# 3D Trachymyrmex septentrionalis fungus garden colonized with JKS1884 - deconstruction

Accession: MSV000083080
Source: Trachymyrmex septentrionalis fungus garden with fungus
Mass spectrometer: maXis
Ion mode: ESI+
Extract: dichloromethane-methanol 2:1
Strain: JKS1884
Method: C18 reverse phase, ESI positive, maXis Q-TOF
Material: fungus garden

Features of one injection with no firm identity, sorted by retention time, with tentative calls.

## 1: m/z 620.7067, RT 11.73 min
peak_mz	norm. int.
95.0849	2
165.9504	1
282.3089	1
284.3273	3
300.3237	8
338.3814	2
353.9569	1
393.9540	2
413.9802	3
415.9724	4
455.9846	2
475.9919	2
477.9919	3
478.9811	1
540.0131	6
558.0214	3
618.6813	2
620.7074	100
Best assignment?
Reads as inorganic or metal-containing ion. This scan alone may not settle the call.

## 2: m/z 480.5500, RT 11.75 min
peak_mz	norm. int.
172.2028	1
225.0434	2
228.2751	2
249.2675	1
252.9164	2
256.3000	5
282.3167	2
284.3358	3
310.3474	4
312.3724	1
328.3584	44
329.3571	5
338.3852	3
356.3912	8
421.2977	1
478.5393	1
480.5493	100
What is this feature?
Best ion formula, uncertain: C33H70N+. This scan alone may not settle the call.

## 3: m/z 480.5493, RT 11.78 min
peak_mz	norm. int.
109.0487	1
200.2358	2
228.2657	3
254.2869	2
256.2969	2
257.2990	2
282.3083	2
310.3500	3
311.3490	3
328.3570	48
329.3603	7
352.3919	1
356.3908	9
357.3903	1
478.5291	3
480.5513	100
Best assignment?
Best ion formula, uncertain: C33H70N+. This scan alone may not settle the call.

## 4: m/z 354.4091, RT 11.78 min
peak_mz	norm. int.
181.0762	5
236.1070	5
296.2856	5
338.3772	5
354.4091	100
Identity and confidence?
Composition C24H52N+; not identified further.

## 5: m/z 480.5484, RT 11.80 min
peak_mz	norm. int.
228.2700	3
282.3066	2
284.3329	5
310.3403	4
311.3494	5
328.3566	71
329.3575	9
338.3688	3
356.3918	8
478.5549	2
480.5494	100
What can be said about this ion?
Best ion formula, uncertain: C33H70N+. This scan alone may not settle the call.

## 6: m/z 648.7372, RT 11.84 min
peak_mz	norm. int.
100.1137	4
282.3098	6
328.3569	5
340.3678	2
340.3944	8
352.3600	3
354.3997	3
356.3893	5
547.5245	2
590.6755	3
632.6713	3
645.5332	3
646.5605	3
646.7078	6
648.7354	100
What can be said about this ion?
Best ion formula, uncertain: C45H94N+.

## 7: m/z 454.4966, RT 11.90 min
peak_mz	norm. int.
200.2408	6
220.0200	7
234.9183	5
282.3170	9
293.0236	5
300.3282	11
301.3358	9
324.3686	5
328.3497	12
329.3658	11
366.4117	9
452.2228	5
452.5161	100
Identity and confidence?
Best ion formula, uncertain: C30H64NO+. This scan alone may not settle the call. Some main peaks are unassigned, so the spectrum may be mixed.

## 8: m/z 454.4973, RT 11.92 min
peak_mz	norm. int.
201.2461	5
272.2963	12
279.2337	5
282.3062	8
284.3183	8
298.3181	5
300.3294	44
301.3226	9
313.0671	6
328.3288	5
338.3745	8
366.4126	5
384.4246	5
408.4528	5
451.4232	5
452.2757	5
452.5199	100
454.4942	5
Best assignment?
Best ion formula, uncertain: C30H64NO+. This scan alone may not settle the call. Some main peaks are unassigned, so the spectrum may be mixed.
